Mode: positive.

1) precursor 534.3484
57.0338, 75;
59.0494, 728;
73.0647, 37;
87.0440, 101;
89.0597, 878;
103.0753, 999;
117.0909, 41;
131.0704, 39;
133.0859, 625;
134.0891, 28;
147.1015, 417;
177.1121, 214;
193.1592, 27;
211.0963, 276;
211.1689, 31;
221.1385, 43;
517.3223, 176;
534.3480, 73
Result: [M+NH4]+ of C23H48O12, probably COCCOCCOCCOCCOCCOCCOCCOCCOCCOCCOCCO. Class: Organooxygen compounds. Confidence 0.71. Observed at 205 s.
Assigned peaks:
  57.0338 C3H5O+
  59.0494 C3H7O+
  87.0440 C4H7O2+
  89.0597 C4H9O2+
  103.0753 C5H11O2+ (*CCOCCOC)
  117.0909 C6H13O2+
  133.0859 C6H13O3+
  147.1015 C7H15O3+ (*CCOCCOCCOC)
  177.1121 C8H17O4+
  211.0963 C11H15O4+
  221.1385 C10H21O5+
  517.3223 C23H49O12+
  534.3480 C23H52NO12+ (precursor)
Chance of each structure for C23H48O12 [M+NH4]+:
  COCCOCCOCCOCCOCCOCCOCCOCCOCCOCCOCCO (0.71)
  none of these (0.29)

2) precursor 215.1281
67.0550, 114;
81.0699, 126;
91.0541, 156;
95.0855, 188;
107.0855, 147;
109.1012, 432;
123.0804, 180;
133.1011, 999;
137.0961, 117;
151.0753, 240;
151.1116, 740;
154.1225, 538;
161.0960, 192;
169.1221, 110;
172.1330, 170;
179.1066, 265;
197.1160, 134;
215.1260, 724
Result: Precursor loses 2 H2O to 179.1066, CH2O2 to 169.1221, 3 H2O to 161.0960, CH2O2 + H2O to 151.1116. Fragments with one fitting formula: 169.1221 C10H17O2+, 154.1225 C9H16NO+, 151.1116 C10H15O+, 137.0961 C9H13O+, 123.0804 C8H11O+, 109.1012 C8H13+, 107.0855 C8H11+, 95.0855 C7H11+, 81.0699 C6H9+. Observed at 205 s.

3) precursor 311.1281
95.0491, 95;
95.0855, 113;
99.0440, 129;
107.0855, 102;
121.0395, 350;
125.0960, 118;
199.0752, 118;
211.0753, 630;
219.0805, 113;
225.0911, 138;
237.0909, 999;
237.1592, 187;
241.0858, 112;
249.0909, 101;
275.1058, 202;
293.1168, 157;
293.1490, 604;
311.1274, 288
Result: Likely formula C19H18O4 ([M+H]+, ion C19H19O4+). Confidence 0.74. Observed at 205 s.
Assigned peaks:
  95.0491 C6H7O+
  95.0855 C7H11+
  99.0440 C5H7O2+
  107.0855 C8H11+
  125.0960 C8H13O+
  199.0752 C13H11O2+
  211.0753 C14H11O2+
  219.0805 C16H11O+
  225.0911 C15H13O2+
  237.0909 C16H13O2+
  241.0858 C15H13O3+
  249.0909 C17H13O2+
  275.1058 C19H15O2+
  293.1168 C19H17O3+
  311.1274 C19H19O4+ (precursor)
Chance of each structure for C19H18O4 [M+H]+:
  O=C1C=CCCc2ccc(O)c(c2)-c2cc(ccc2O)CC1O (0.04)
  O=C1Cc2ccc(O)c(c2)-c2cc(ccc2O)CCCC2OC12 (0.04)
  O=C1CCc2ccc(O)c(c2)-c2cc(ccc2O)CCC2OC12 (0.04)
  O=C1C=CC(O)Cc2ccc(O)c(c2)-c2cc(ccc2O)CC1 (0.03)
  none of these (0.85)

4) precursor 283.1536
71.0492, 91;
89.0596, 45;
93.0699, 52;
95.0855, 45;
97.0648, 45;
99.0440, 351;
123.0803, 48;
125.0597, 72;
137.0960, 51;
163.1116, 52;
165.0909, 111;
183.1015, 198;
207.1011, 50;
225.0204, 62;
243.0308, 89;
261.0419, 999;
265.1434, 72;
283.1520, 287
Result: Tentative composition C15H23O5+. This scan alone may not settle the call. Some main peaks are unassigned, so the spectrum may be mixed. Observed at 206 s.

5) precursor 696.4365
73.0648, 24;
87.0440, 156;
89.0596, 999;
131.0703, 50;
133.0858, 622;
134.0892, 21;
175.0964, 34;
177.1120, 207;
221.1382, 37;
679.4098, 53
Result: [M+NH4]+ of C30H62O16, probably HO-PEG15-OH, OCCOCCOCCOCCOCCOCCOCCOCCOCCOCCOCCOCCOCCOCCOCCO. Confidence 0.89. Observed at 206 s.
Assigned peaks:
  87.0440 C4H7O2+
  89.0596 C4H9O2+ (*CCOCCO)
  131.0703 C6H11O3+
  133.0858 C6H13O3+ (*CCOCCOCCO)
  177.1120 C8H17O4+ (*CCOCCOCCOCCO)
  679.4098 C30H63O16+
Chance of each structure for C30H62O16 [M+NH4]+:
  HO-PEG15-OH, OCCOCCOCCOCCOCCOCCOCCOCCOCCOCCOCCOCCOCCOCCOCCO (0.89)
  none of these (0.11)

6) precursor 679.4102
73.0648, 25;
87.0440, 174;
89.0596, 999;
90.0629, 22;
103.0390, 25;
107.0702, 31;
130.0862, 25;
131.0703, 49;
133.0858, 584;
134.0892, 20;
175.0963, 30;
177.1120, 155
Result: [M+H]+ of C30H62O16, probably HO-PEG15-OH, OCCOCCOCCOCCOCCOCCOCCOCCOCCOCCOCCOCCOCCOCCOCCO. Class: Organooxygen compounds. Confidence 0.86. Observed at 207 s.
Assigned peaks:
  87.0440 C4H7O2+
  89.0596 C4H9O2+ (*CCOCCO)
  131.0703 C6H11O3+
  133.0858 C6H13O3+ (*CCOCCOCCO)
  177.1120 C8H17O4+ (*CCOCCOCCOCCO)
Chance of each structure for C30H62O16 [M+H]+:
  HO-PEG15-OH, OCCOCCOCCOCCOCCOCCOCCOCCOCCOCCOCCOCCOCCOCCOCCO (0.86)
  none of these (0.14)

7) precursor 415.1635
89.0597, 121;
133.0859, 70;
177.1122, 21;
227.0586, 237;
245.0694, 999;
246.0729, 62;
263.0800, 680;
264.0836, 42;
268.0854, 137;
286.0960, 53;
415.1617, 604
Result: Fragments with one fitting formula: 133.0859 C6H13O3+, 89.0597 C4H9O2+. Observed at 207 s.

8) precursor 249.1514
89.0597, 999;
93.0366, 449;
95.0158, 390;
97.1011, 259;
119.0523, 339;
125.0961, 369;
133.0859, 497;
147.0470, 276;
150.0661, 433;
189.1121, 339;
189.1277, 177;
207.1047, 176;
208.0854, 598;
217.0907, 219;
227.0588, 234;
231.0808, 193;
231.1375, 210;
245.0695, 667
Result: Precursor loses C3H6 to 207.1047. Fragments with one fitting formula: 133.0859 C6H13O3+, 97.1011 C7H13+, 89.0597 C4H9O2+. Often a marker: 133.0859 (polyethylene glycol unit), 89.0597 (polyethylene glycol unit); isomers are possible. Observed at 208 s.

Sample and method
Source given for the study: built environment
MS platform: Q Exactive
Surface location: stair_handrail
Setting: teaching building
Extract: 50% ethanol
Material: metal surface swab
Method: C18 positive ESI Q Exactive Plus
Study: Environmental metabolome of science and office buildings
Keywords: built environment
